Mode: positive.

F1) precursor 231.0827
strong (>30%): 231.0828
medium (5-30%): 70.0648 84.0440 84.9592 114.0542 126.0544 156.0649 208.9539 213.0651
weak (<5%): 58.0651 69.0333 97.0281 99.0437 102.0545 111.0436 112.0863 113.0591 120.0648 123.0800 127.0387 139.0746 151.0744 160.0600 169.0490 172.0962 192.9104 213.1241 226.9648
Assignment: Low-mass fragments fit 160.0600 C6H10NO4+, 156.0649 C7H10NO3+, 114.0542 C5H8NO2+, 112.0863 C5H10N3+, 69.0333 C4H5O+. It comes off at 1.1 min.

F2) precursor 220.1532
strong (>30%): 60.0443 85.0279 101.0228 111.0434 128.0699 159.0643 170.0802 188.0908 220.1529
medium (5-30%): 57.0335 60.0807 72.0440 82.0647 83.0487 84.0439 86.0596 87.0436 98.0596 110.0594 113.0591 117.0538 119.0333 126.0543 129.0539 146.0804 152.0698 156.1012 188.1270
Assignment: Likely formula C10H21NO4 ([M+H]+, ion C10H22NO4+). It comes off at 1.1 min.

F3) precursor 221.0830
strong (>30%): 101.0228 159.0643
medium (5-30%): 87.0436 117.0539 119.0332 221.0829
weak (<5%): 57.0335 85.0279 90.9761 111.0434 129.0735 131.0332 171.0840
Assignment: Likely formula C9H17O4S ([M]+, ion C9H17O4S+). (p = 0.79). It comes off at 1.1 min.
Candidates for C9H17O4S [M]+, with the chance of each: COC(=O)CC(=O)OCCC[S+](C)C (in silico): 12%; other: 88%
Peaks: 87.0436: C4H7O2+; 101.0228: C4H5O3+; 117.0539: C5H9O3+; 119.0332: C4H7O4+; 159.0643: C7H11O4+ (loss of C2H6S); 221.0829: precursor

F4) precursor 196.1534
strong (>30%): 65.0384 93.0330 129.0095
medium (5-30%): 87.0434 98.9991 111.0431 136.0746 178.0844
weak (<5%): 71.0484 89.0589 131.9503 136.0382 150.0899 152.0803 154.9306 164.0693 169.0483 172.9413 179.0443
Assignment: Tentative composition C8H22NO4+. This spectrum alone may not be enough to confirm it. It comes off at 1.1 min.

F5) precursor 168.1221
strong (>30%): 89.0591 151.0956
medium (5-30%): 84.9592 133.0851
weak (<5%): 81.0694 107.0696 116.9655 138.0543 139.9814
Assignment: [M+NH4]+ of C6H14O4, probably Triethylene glycol, OCCOCCOCCO. Class: Organooxygen compounds. (p = 0.79). It comes off at 1.1 min.
Candidates for C6H14O4 [M+NH4]+, with the chance of each: Triethylene glycol, OCCOCCOCCO: 79%; other: 21%
Peaks: 89.0591: C4H9O2+ from *CCOCCO; 107.0696: C4H11O3+ from *OCCOCCO; 133.0851: C6H13O3+ (loss of H2O + NH3); 151.0956: C6H15O4+ (loss of NH3)

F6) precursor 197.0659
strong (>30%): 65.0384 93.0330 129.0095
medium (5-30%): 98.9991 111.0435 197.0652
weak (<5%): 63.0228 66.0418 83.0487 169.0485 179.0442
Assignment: Not annotated. It comes off at 1.1 min.

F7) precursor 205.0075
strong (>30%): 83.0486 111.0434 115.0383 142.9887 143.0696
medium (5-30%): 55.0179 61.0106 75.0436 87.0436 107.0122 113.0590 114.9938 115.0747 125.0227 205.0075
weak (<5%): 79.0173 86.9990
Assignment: No annotation. It comes off at 1.2 min.

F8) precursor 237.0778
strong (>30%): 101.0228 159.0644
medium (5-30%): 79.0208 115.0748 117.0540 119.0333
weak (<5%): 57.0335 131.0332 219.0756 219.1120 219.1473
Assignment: Candidate ion formulas, none certain: C9H17O5S+ (84% of fragment height). Top candidate: [M+H]+ of C9H16O5S. Assuming C9H17O5S+: fragments: 159.0644 C7H11O4+, 119.0333 C4H7O4+, 117.0540 C5H9O3+, 115.0748 C6H11O2+, 101.0228 C4H5O3+, 79.0208 C2H7OS+. It comes off at 1.2 min.

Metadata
Listed for the study as a whole: environmental samples, Synechococcus
Acquired on: Q Exactive Plus
Preparation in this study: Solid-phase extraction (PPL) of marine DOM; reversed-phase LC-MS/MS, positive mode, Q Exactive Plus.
Material: marine dissolved organic matter mixed with algal extract
Method: positive mode MS2, Q Exactive Plus
Dataset: DOM Inter-Laboratory-LCMS-2021-Lab030
